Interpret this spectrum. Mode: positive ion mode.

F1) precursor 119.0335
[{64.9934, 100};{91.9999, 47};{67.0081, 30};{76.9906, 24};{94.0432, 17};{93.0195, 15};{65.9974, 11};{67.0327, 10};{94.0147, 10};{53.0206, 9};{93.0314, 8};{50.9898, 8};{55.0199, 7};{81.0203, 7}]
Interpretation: Best ion formula, uncertain: C5H3N4+. Another ion of the same compound would help confirm this. Much of the strong signal is not assigned to this ion. RT 25 s.

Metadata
Species: Antarctic bacteria
Mass spectrometer: Agilent QTOF
Study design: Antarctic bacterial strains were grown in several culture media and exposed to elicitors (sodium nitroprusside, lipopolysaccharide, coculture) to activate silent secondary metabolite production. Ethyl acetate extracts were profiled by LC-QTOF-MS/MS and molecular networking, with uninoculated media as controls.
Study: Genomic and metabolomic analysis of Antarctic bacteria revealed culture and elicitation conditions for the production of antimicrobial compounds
